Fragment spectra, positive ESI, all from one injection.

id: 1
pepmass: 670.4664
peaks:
m_z: 653.437 h: 100 ann: C40H61O7+ (loss of NH3)
m_z: 105.071 h: 47 ann: C8H9+
m_z: 652.567 h: 20
m_z: 533.377 h: 17
m_z: 381.386 h: 17
m_z: 634.574 h: 15
m_z: 635.528 h: 11
m_z: 617.528 h: 9
m_z: 645.594 h: 8
m_z: 413.320 h: 7
m_z: 547.360 h: 6 ann: C32H51O7+ (loss of C8H13N)
m_z: 339.291 h: 5 ann: C21H39O3+
m_z: 387.346 h: 5 ann: C23H47O4+
m_z: 653.511 h: 4
m_z: 645.641 h: 4
m_z: 585.408 h: 4
m_z: 163.158 h: 4
m_z: 119.051 h: 4
m_z: 411.368 h: 3
m_z: 652.610 h: 3
m_z: 634.490 h: 3
m_z: 149.135 h: 3
//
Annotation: [M+NH4]+ of C40H60O7; a weak lead is CCCCCCCCCCCCCCCCCC(=O)OCC(O)C1OC(c2ccc(C)cc2)OC2COC(c3ccc(C)cc3)OC21 or something close to it. A better scan would help confirm this. (p = 0.54). RT 10.1 min.
Chance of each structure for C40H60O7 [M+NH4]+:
  CCCCCCCCCCCCCCCCCC(=O)OCC(O)C1OC(c2ccc(C)cc2)OC2COC(c3ccc(C)cc3)OC21 (0.54)
  none of these (0.46)

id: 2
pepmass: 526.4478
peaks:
m_z: 526.450 h: 100 ann: precursor
m_z: 491.421 h: 81
m_z: 491.407 h: 78 ann: C31H55O4+ (loss of H2O + NH3)
m_z: 80.050 h: 45
m_z: 311.257 h: 38 ann: C19H35O3+
m_z: 69.071 h: 20 ann: C5H9+
m_z: 255.195 h: 17 ann: C15H27O3+
m_z: 109.103 h: 14 ann: C8H13+
m_z: 119.053 h: 12
m_z: 93.070 h: 11 ann: C7H9+
m_z: 491.379 h: 9
m_z: 121.106 h: 9
m_z: 81.071 h: 9 ann: C6H9+
m_z: 97.101 h: 8 ann: C7H13+
m_z: 508.431 h: 6
m_z: 508.460 h: 6
m_z: 55.055 h: 6 ann: C4H7+
m_z: 105.072 h: 6
m_z: 60.042 h: 4
m_z: 67.058 h: 2
m_z: 57.072 h: 2
m_z: 46.067 h: 2
//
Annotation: Best ion formula, uncertain: C31H60NO5+. (p = 0.78). RT 10.1 min.

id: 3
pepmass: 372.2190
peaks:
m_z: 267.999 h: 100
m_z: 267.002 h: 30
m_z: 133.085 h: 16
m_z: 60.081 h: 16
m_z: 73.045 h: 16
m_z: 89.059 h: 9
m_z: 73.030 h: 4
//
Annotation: By mass alone: 89.059 C4H9O2+, 60.081 C3H10N+. RT 10.2 min.

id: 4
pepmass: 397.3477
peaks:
m_z: 121.066 h: 100 ann: C8H9O+
m_z: 397.349 h: 18 ann: precursor
m_z: 147.081 h: 12 ann: C10H11O+
m_z: 161.098 h: 7 ann: C11H13O+
m_z: 95.087 h: 6 ann: C7H11+
m_z: 109.103 h: 6 ann: C8H13+
m_z: 81.072 h: 5
m_z: 135.082 h: 5 ann: C9H11O+
m_z: 123.117 h: 4
m_z: 97.102 h: 4
m_z: 175.114 h: 3
m_z: 97.066 h: 3
m_z: 173.097 h: 3
m_z: 91.056 h: 3
m_z: 109.066 h: 3
m_z: 111.118 h: 3
m_z: 69.072 h: 2
m_z: 93.072 h: 2
m_z: 83.088 h: 2
m_z: 165.165 h: 2
m_z: 85.103 h: 2
m_z: 133.065 h: 2
//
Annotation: C28H45O+; most likely C28H44O as [M+H]+. No structure assigned. (p = 0.75). RT 10.2 min.
Chance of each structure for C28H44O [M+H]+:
  CC(C)C(C)CCC(C)C1CCC2C3CCC4=CC(=O)C=CC4(C)C3CCC12C (in silico) (0.10)
  CCC(CCC(C)C1CCC2C1CCC1C2CCC2=CC(=O)C=CC21C)C(C)C (0.06)
  none of these (0.84)

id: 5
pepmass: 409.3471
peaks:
m_z: 83.087 h: 100 ann: C6H11+
m_z: 121.065 h: 45 ann: C8H9O+
m_z: 69.072 h: 20
m_z: 55.056 h: 18
m_z: 409.342 h: 13
m_z: 81.072 h: 13
m_z: 97.102 h: 12 ann: C7H13+
m_z: 95.086 h: 10 ann: C7H11+
m_z: 57.072 h: 9
m_z: 135.117 h: 8 ann: C10H15+
m_z: 109.101 h: 7 ann: C8H13+
m_z: 147.082 h: 7 ann: C10H11O+
m_z: 71.086 h: 4
m_z: 161.096 h: 4
m_z: 107.087 h: 4
m_z: 173.095 h: 4
m_z: 269.188 h: 3
m_z: 123.117 h: 3
m_z: 149.133 h: 3
m_z: 93.071 h: 3
m_z: 191.178 h: 3
m_z: 135.081 h: 3
//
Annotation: [M+H]+ of C29H44O; best candidate, uncertain: CCC(C=CC(C)C1CCC2C3CCC4=CC(=O)C=CC4(C)C3CCC12C)C(C)C. Class: Steroids and steroid derivatives. (p = 0.58). RT 10.2 min.
Chance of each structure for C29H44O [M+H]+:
  CCC(C=CC(C)C1CCC2C3CCC4=CC(=O)C=CC4(C)C3CCC12C)C(C)C (0.58)
  CCC(C=CC(C)C1CCC2C3CC(=O)C4=CC=CCC4(C)C3CCC12C)C(C)C (0.06)
  CCC(C=CC(C)C1CCC2C3CCC4=CC=CC(=O)C4(C)C3CCC12C)C(C)C (0.05)
  none of these (0.31)

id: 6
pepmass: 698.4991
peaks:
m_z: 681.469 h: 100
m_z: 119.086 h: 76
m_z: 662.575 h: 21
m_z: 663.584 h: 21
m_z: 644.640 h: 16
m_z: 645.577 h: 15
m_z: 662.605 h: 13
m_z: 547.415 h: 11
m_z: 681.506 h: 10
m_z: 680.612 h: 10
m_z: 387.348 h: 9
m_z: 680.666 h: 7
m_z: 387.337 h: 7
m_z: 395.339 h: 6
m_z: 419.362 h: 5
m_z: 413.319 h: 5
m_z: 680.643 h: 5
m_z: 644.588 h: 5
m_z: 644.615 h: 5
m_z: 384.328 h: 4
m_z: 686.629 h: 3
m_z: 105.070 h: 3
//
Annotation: Mass differences fit NH3 to 681.469. By mass alone: 119.086 C9H11+. Candidate ion formulas, none certain: C42H68NO7+ (47% of fragment height). RT 10.2 min.

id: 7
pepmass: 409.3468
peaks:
m_z: 83.086 h: 100 ann: C6H11+
m_z: 121.064 h: 50 ann: C8H9O+
m_z: 409.342 h: 44
m_z: 69.071 h: 22 ann: C5H9+
m_z: 81.070 h: 18 ann: C6H9+
m_z: 55.056 h: 15 ann: C4H7+
m_z: 97.102 h: 11 ann: C7H13+
m_z: 95.085 h: 9 ann: C7H11+
m_z: 135.116 h: 9 ann: C10H15+
m_z: 147.080 h: 9 ann: C10H11O+
m_z: 57.071 h: 6 ann: C4H9+
m_z: 269.190 h: 6 ann: C19H25O+ (loss of C10H20)
m_z: 109.102 h: 6 ann: C8H13+
m_z: 149.132 h: 5 ann: C11H17+
m_z: 325.249 h: 5
m_z: 79.057 h: 5
m_z: 133.064 h: 5 ann: C9H9O+
m_z: 135.079 h: 5 ann: C9H11O+
m_z: 93.071 h: 5 ann: C7H9+
m_z: 173.096 h: 5 ann: C12H13O+
m_z: 161.095 h: 5 ann: C11H13O+
m_z: 191.180 h: 4 ann: C14H23+
//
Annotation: [M+H]+ of C29H44O; best candidate, uncertain: CCC(C=CC(C)C1CCC2C3CCC4=CC(=O)C=CC4(C)C3CCC12C)C(C)C. Class: Steroids and steroid derivatives. (p = 0.57). RT 10.3 min.
Chance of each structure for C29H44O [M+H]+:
  CCC(C=CC(C)C1CCC2C3CCC4=CC(=O)C=CC4(C)C3CCC12C)C(C)C (0.57)
  CCC(C=CC(C)C1CCC2C3CC(=O)C4=CC=CCC4(C)C3CCC12C)C(C)C (0.06)
  CCC(C=CC(C)C1CCC2C3CCC4=CC=CC(=O)C4(C)C3CCC12C)C(C)C (0.05)
  none of these (0.32)

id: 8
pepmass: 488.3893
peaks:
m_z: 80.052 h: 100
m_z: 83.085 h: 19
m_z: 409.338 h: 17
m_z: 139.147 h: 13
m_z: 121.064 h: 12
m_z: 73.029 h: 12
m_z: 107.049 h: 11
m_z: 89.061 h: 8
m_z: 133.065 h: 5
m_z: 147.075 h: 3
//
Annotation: Best ion formula, uncertain: C34H50NO+. RT 10.3 min.

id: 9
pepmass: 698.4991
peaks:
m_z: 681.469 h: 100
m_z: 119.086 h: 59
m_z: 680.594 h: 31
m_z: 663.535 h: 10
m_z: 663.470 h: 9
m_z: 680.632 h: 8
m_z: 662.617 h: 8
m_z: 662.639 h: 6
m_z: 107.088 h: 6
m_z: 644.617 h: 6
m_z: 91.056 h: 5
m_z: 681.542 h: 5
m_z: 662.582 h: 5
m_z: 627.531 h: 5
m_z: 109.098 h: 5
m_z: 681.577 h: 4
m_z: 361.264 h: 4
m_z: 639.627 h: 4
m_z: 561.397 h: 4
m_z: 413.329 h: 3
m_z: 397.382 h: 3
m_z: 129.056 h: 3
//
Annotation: Mass differences fit NH3 to 681.469. By mass alone: 119.086 C9H11+. RT 10.3 min.

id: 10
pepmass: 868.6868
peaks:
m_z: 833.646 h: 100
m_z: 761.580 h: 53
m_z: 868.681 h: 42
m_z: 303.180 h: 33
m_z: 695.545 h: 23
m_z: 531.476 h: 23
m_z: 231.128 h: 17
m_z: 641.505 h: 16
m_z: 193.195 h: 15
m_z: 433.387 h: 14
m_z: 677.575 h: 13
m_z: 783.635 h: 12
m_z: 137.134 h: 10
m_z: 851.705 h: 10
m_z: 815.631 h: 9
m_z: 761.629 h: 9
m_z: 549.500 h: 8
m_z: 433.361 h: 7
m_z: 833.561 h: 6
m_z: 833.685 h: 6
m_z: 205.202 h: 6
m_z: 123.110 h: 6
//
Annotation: Mass differences fit H2O + NH3 to 833.646. By mass alone: 137.134 C10H17+. RT 10.3 min.

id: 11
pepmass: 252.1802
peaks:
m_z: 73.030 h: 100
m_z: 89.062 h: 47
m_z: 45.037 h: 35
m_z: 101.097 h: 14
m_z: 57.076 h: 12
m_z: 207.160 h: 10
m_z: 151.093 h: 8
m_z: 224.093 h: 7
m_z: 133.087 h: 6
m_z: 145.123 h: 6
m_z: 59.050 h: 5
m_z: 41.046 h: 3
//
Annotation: Composition C11H26NO5+; not identified further. Another ion of the same compound would help confirm this. Some main peaks are unassigned, so the spectrum may be mixed. RT 10.3 min.

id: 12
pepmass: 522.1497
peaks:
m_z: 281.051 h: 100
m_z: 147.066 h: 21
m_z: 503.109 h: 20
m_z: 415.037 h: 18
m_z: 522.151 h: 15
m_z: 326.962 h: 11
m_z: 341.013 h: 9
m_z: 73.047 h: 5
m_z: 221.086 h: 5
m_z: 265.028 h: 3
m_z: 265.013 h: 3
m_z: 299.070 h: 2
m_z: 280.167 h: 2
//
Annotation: Reads as siloxane background ion. (p = 0.95). RT 10.3 min.

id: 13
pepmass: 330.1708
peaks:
m_z: 133.063 h: 100
m_z: 105.070 h: 97 ann: C8H9+
m_z: 163.073 h: 68
m_z: 107.048 h: 59 ann: C7H7O+
m_z: 121.064 h: 39 ann: C8H9O+
m_z: 91.053 h: 37 ann: C7H7+
m_z: 159.080 h: 21 ann: C11H11O+ (loss of C8H13NO3)
m_z: 115.052 h: 18
m_z: 189.088 h: 17
m_z: 131.048 h: 15 ann: C9H7O+ (loss of C10H17NO3)
m_z: 79.055 h: 13 ann: C6H7+
m_z: 145.064 h: 13 ann: C10H9O+ (loss of C9H15NO3)
m_z: 177.088 h: 12
m_z: 147.078 h: 12
m_z: 131.083 h: 12
m_z: 135.080 h: 11 ann: C9H11O+ (loss of C10H13NO3)
m_z: 93.070 h: 9 ann: C7H9+
m_z: 77.039 h: 9 ann: C6H5+
m_z: 103.054 h: 9 ann: C8H7+
m_z: 171.079 h: 8 ann: C12H11O+ (loss of C7H13NO3)
m_z: 117.071 h: 8 ann: C9H9+
m_z: 128.060 h: 6
//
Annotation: Composition C19H24NO4+; not identified further. (p = 1.00). RT 10.3 min.

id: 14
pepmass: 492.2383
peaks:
m_z: 492.237 h: 100 ann: precursor
m_z: 163.077 h: 61 ann: C10H11O2+
m_z: 133.066 h: 40 ann: C9H9O+
m_z: 145.065 h: 30 ann: C10H9O+
m_z: 107.049 h: 28 ann: C7H7O+
m_z: 325.143 h: 21 ann: C20H21O4+ (loss of C9H13NO2)
m_z: 189.096 h: 19
m_z: 277.125 h: 16 ann: C19H17O2+
m_z: 159.082 h: 15 ann: C11H11O+
m_z: 105.072 h: 15
m_z: 171.079 h: 14
m_z: 265.123 h: 12 ann: C18H17O2+
m_z: 457.202 h: 12 ann: C29H29O5+ (loss of H2O + NH3)
m_z: 121.066 h: 11 ann: C8H9O+
m_z: 207.099 h: 8
m_z: 177.091 h: 8 ann: C11H13O2+
m_z: 295.130 h: 7
m_z: 131.086 h: 6 ann: C10H11+
m_z: 147.081 h: 6 ann: C10H11O+
m_z: 91.056 h: 6
m_z: 141.070 h: 6 ann: C11H9+
m_z: 267.105 h: 5
//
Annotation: C29H34NO6+; most likely C29H30O6 as [M+NH4]+. No structure assigned. (p = 0.94). RT 10.3 min.
Chance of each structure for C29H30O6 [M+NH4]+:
  c1ccc(OCC2CO2)c(Cc2cccc(Cc3ccccc3OCC3CO3)c2OCC2CO2)c1 (0.09)
  CC(c1ccc(OCC2CO2)cc1)(c1ccc(OCC2CO2)cc1)c1ccc(OCC2CO2)cc1 (0.06)
  c1cc(OCC2CO2)ccc1Cc1ccc(Cc2ccc(OCC3CO3)cc2)c(OCC2CO2)c1 (0.04)
  none of these (0.81)

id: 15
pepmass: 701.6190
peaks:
m_z: 665.595 h: 100 ann: C44H77N2O2+ (loss of 2 H2O)
m_z: 384.326 h: 51 ann: C26H42NO+
m_z: 401.352 h: 45 ann: C26H45N2O+
m_z: 701.615 h: 32 ann: precursor
m_z: 683.606 h: 22 ann: C44H79N2O3+ (loss of H2O)
m_z: 355.300 h: 8
m_z: 666.606 h: 8
m_z: 367.299 h: 4
m_z: 131.086 h: 3
m_z: 385.332 h: 3
m_z: 105.071 h: 3
m_z: 117.070 h: 2
//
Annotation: [M+H]+ of C44H80N2O4; a weak lead is CCCCCCC(O)CCCCCCCCCCC(=O)NCc1cccc(CNC(=O)CCCCCCCCCCC(O)CCCCCC)c1 or something close to it. Class: Fatty Acyls. (p = 0.55). RT 10.3 min.
Chance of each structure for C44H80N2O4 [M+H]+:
  CCCCCCC(O)CCCCCCCCCCC(=O)NCc1cccc(CNC(=O)CCCCCCCCCCC(O)CCCCCC)c1 (0.55)
  CCCCCCC(O)CCCCCCCCCCC(=O)NCc1ccc(CNC(=O)CCCCCCCCCCC(O)CCCCCC)cc1 (0.05)
  none of these (0.40)

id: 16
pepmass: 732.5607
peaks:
m_z: 570.509 h: 100 ann: C34H68NO5+ (loss of C6H10O5)
m_z: 552.498 h: 88 ann: C34H66NO4+ (loss of C6H12O6)
m_z: 534.485 h: 17 ann: C34H64NO3+ (loss of C6H14O7)
m_z: 280.263 h: 12 ann: C18H34NO+
m_z: 262.254 h: 11 ann: C18H32N+
m_z: 732.562 h: 11 ann: precursor
m_z: 298.275 h: 6 ann: C18H36NO2+
m_z: 516.487 h: 4
m_z: 714.558 h: 3
m_z: 272.259 h: 3
m_z: 263.236 h: 3
m_z: 571.514 h: 2
m_z: 665.598 h: 2
m_z: 314.272 h: 2
//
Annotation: A weak lead: HexCer 34:1;O4, C40H77NO10, [M+H]+. (p = 0.53). RT 10.4 min.

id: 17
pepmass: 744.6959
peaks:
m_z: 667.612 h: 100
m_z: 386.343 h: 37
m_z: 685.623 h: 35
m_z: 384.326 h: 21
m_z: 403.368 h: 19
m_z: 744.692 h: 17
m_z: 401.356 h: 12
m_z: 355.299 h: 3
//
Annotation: Mass differences fit C3H9N to 685.623. Candidate ion formulas, none certain: C47H90N3O3+ (100% of fragment height). RT 10.5 min.

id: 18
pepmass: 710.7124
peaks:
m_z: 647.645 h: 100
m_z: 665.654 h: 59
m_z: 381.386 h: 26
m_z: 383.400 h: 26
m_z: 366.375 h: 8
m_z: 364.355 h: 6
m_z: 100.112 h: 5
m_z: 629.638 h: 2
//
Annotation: Mass differences fit C2H7N to 665.654. By mass alone: 100.112 C6H14N+. Candidate ion formulas, none certain: C44H92N3O3+ (100% of fragment height). RT 10.5 min.

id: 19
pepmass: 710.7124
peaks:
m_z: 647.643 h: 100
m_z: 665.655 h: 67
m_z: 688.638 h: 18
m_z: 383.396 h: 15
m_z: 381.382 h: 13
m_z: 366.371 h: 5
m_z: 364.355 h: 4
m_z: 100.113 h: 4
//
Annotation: Mass differences fit C2H7N to 665.655. Candidate ion formulas, none certain: C49H92NO+ (63% of fragment height). RT 10.5 min.

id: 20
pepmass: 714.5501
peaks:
m_z: 696.534 h: 100
m_z: 534.486 h: 45 ann: C34H64NO3+ (loss of C6H12O6)
m_z: 516.474 h: 45
m_z: 262.253 h: 39 ann: C18H32N+
m_z: 276.268 h: 32 ann: C19H34N+
m_z: 518.498 h: 8 ann: C34H64NO2+ (loss of C6H12O7)
m_z: 354.303 h: 6 ann: C21H40NO3+
m_z: 259.242 h: 6 ann: C19H31+
m_z: 714.543 h: 6
m_z: 258.245 h: 4
m_z: 250.256 h: 4
m_z: 280.263 h: 3
m_z: 696.632 h: 3
m_z: 661.538 h: 3
m_z: 504.467 h: 3
m_z: 272.257 h: 3
m_z: 245.226 h: 3
m_z: 504.484 h: 3
m_z: 386.343 h: 2
m_z: 414.366 h: 2
m_z: 669.636 h: 2
m_z: 294.274 h: 2
//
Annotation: Composition C40H76NO9+; not identified further. (p = 0.99). RT 10.5 min.

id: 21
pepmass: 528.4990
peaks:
m_z: 510.486 h: 100 ann: C32H64NO3+ (loss of H2O)
m_z: 528.496 h: 61 ann: precursor
m_z: 264.270 h: 13 ann: C18H34N+
m_z: 493.424 h: 10
m_z: 284.291 h: 9
m_z: 257.209 h: 8 ann: C15H29O3+
m_z: 318.300 h: 7 ann: C18H40NO3+
m_z: 511.356 h: 6
m_z: 282.282 h: 6 ann: C18H36NO+
m_z: 492.465 h: 6
m_z: 229.213 h: 6
m_z: 181.084 h: 5
m_z: 300.292 h: 5 ann: C18H38NO2+
m_z: 511.393 h: 4
m_z: 87.049 h: 3
m_z: 163.074 h: 2
m_z: 133.086 h: 2
//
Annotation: A weak lead: Cer 32:0;O3, C32H65NO4, [M+H]+. (p = 0.52). RT 10.5 min.

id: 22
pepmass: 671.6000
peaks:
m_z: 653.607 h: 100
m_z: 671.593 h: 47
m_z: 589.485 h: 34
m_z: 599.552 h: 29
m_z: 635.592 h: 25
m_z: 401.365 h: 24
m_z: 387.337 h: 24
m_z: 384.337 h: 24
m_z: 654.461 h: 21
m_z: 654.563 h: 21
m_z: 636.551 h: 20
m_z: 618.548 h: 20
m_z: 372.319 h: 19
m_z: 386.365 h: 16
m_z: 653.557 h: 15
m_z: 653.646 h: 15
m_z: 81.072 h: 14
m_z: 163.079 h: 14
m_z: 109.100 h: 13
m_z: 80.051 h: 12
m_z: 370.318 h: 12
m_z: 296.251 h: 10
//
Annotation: By mass alone: 80.051 C5H6N+. RT 10.5 min.

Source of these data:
Source given for the study: unidentified soil organisms
MS platform: TripleTOF 5600
Sample metadata: method: positive mode, TripleTOF 5600; material: soil
Data set: Nitrogen deposition soil samples
